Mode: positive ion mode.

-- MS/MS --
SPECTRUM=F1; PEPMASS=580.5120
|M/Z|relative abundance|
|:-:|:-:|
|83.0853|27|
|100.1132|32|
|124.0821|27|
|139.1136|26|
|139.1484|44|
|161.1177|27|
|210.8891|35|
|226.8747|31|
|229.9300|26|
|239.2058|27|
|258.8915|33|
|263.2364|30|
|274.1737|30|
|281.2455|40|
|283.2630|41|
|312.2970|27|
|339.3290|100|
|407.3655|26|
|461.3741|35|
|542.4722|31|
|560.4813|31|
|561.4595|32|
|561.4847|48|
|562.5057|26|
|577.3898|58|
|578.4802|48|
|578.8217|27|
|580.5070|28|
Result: Small ions: 161.1177 C8H17O3+, 139.1484 C10H19+, 83.0853 C6H11+. No formula scored well. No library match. Elutes at 538 s.

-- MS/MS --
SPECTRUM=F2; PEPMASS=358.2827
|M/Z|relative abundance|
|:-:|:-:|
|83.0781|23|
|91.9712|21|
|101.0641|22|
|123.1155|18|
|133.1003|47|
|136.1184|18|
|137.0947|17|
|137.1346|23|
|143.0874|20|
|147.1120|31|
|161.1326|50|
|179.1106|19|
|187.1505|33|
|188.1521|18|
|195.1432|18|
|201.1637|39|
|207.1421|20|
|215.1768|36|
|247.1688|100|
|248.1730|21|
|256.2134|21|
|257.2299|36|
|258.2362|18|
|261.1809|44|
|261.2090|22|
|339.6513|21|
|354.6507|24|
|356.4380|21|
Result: Small ions: 161.1326 C12H17+, 147.1120 C6H15N2O2+, 133.1003 C10H13+. No formula scored well. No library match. Elutes at 625 s.

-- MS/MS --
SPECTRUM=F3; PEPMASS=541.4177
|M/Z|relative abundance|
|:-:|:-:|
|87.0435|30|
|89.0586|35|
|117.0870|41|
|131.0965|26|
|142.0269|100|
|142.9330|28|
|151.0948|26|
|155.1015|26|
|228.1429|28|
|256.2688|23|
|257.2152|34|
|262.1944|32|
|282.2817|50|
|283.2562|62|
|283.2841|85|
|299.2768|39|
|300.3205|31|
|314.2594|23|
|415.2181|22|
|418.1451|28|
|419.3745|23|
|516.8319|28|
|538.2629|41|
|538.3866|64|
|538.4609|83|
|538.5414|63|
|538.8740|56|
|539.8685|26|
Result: Small ions: 89.0586 C4H9O2+, 87.0435 C4H7O2+. Commonly read as 89.0586 (polyethylene glycol unit), though other structures fit. No formula scored well. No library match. Elutes at 522 s.

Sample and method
Species: Homo sapiens
Acquired on: maXis
Study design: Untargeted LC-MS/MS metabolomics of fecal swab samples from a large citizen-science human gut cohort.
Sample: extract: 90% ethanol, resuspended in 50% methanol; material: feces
Dataset: AmericanGut3K dataset
